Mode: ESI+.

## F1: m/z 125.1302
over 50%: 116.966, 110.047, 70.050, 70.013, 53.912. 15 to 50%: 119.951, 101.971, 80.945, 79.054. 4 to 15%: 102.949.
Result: No formula scored well. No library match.

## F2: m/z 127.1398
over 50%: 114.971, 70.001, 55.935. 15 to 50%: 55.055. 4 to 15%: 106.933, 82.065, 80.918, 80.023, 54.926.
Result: No formula scored well. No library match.

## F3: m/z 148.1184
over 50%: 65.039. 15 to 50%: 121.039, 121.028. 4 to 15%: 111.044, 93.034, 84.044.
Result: No formula scored well. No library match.

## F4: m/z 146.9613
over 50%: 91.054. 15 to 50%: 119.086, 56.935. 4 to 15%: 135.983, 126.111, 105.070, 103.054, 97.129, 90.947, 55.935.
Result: No formula scored well. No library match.

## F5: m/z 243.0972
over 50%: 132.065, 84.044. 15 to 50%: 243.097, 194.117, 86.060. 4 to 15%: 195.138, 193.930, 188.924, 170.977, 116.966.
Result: Candidate ion formulas, none certain: C10H15N2O5+, score 0.67. If right, neutral C10H14N2O5, [M+H]+. Under C10H15N2O5+: fragment formulas: 132.065 C5H10NO3+, 86.060 C4H8NO+, 84.044 C4H6NO+. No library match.

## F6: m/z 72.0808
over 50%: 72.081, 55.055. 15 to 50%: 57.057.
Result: Likely formula C4H9N ([M+H]+, ion C4H10N+).
Chance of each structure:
Pyrrolidine, C1CCNC1 as [M+H]+, p=42%
1-amino-2-methylpropan-2-ol, CC(C)(O)CN as [M+H-H2O]+, p=5%
other, p=53%
Fragment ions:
55.055 = C4H7+ loss of NH3
72.081 = precursor

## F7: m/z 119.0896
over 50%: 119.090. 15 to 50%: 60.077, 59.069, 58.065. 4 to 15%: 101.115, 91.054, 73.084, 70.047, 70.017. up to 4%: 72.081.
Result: Mass differences fit CH2O2 to 73.084, C2H4O2 to 59.069. No formula scored well. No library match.

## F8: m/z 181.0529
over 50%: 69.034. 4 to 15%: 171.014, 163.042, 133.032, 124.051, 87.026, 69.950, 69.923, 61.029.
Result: Likely formula C6H12O4S ([M+H]+, ion C6H13O4S+).
Chance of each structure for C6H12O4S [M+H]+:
C[S+]([O-])C=CC(O)C(O)CO (in silico), p=7%
5-(hydroxymethyl)-3-methylsulfanyloxolane-2,4-diol, CSC1C(O)OC(CO)C1O, p=4%
2-(hydroxymethyl)-4-methylsulfanyloxolane-3,4-diol, CSC1(O)COC(CO)C1O, p=3%
other, p=86%
Fragment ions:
61.029 = C2H5O2+
69.034 = C4H5O+
87.026 = C4H7S+ loss of C2H6O4
133.032 = C5H9O2S+ loss of CH4O2
163.042 = C6H11O3S+ loss of H2O

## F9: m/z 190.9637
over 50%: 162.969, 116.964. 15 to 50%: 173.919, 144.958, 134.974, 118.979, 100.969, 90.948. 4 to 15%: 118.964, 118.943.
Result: Likely inorganic or metal-containing ion.

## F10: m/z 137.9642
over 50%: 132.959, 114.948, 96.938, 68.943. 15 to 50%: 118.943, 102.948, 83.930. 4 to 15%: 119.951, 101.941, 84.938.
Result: Likely inorganic or metal-containing ion.

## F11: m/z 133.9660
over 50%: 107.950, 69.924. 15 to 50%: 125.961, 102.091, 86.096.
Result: Likely inorganic or metal-containing ion.

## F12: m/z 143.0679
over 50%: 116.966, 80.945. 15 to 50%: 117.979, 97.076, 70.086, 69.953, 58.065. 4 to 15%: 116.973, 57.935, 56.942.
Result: Low-mass fragments fit 97.076 C5H9N2+. No formula scored well. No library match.

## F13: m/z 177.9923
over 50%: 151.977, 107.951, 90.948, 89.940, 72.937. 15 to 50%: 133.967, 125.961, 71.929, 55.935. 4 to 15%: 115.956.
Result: Likely inorganic or metal-containing ion.

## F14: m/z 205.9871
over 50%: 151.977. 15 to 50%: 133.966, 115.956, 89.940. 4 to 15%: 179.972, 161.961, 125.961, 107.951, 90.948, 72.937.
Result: Likely inorganic or metal-containing ion.

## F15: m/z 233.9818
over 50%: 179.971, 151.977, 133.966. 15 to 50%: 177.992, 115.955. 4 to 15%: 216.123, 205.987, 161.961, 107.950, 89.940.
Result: Likely inorganic or metal-containing ion.

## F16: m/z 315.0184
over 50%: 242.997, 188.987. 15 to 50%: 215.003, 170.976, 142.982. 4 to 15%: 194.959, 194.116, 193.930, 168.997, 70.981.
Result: Likely inorganic or metal-containing ion.

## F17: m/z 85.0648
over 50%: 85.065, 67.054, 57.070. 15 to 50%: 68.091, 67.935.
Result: Likely formula C5H8O ([M+H]+, ion C5H9O+).
Chance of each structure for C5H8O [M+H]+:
3-Methyl-2-butenal, CC(C)=CC=O, p=37%
pent-3-en-2-one, CC=CC(C)=O, p=13%
5-methyl-2-oxabicyclo[2.1.0]pentane, CC1C2COC12, p=8%
other, p=42%
Fragment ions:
57.070 = C4H9+ loss of CO
67.054 = C5H7+ loss of H2O
85.065 = precursor

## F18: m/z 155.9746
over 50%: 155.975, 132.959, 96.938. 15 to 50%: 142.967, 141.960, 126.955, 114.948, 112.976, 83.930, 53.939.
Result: Likely inorganic or metal-containing ion.

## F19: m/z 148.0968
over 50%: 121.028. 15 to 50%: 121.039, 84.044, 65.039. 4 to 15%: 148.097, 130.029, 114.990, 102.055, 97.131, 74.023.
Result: Ion formula C6H14NO3+; adduct and structure open. Some main peaks are unassigned, so the spectrum may be mixed.

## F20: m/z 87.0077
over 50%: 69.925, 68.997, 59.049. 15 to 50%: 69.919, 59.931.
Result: Likely formula C3H2O3 ([M+H]+, ion C3H3O3+). Some main peaks are unassigned, so the spectrum may be mixed.

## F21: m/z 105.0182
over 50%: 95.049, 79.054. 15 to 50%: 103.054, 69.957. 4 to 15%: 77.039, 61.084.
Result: Likely formula C3H4O4 ([M+H]+, ion C3H5O4+). Some main peaks are unassigned, so the spectrum may be mixed.

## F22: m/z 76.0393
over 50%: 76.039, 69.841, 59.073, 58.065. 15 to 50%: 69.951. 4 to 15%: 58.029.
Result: Ion formula C2H6NO2+; adduct and structure open. Some main peaks are unassigned, so the spectrum may be mixed.

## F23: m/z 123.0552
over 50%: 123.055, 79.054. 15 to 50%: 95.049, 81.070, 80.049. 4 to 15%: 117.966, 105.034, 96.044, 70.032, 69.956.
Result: Ion formula C6H7N2O+; adduct and structure open.

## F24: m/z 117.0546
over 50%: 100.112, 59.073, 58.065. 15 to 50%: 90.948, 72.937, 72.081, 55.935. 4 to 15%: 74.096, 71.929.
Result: Ion formula probably C5H9O3+. Some main peaks are unassigned, so the spectrum may be mixed.

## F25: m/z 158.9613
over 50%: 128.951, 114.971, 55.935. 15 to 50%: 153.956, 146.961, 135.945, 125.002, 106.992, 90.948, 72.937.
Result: Likely inorganic or metal-containing ion.

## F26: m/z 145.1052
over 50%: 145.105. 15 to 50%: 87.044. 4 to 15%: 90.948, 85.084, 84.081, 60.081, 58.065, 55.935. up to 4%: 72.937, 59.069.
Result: Mass differences fit C2H4O2 to 85.084. No formula scored well. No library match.

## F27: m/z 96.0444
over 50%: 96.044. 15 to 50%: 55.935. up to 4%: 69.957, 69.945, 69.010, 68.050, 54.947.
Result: Ion formula probably C5H6NO+.

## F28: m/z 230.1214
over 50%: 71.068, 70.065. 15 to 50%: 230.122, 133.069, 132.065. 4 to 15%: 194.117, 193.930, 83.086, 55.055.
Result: Low-mass fragments fit 83.086 C6H11+, 70.065 C4H8N+. Possible markers: 70.065 (proline immonium). No formula scored well. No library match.

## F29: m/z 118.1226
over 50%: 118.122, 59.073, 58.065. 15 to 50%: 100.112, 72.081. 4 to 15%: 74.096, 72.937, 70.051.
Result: Likely N,N-Diethylethanolamine, CCN(CC)CCO (C6H15NO, [M+H]+). Likely class: Organonitrogen compounds.
Chance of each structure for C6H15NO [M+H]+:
N,N-Diethylethanolamine, CCN(CC)CCO, p=85%
other, p=15%
Fragment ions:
58.065 = C3H8N+ loss of C3H8O
72.081 = C4H10N+ loss of C2H6O
74.096 = C4H12N+ loss of C2H4O
100.112 = C6H14N+ loss of H2O
118.122 = precursor

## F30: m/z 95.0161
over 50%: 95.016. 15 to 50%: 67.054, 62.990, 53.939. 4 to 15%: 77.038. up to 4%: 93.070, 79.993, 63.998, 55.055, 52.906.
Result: Ion formula C2H7O2S+; adduct and structure open.

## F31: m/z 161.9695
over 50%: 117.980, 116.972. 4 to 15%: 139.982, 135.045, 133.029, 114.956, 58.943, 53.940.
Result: Likely inorganic or metal-containing ion.

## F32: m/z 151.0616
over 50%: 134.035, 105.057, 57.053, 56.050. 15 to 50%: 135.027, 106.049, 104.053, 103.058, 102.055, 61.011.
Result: Ion formula probably C6H7N4O+. This spectrum alone may not be enough to confirm it.

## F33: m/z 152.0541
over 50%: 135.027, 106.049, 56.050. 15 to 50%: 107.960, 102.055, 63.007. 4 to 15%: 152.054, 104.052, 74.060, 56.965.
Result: Mass differences fit NH3 to 135.027, CH2O2 to 106.049. Low-mass fragments fit 102.055 C4H8NO2+, 74.060 C3H8NO+. No formula scored well. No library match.

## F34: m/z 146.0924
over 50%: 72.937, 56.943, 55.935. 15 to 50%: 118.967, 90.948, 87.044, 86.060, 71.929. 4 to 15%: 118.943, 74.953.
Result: Ion formula C5H12N3O2+; adduct and structure open. Some main peaks are unassigned, so the spectrum may be mixed.
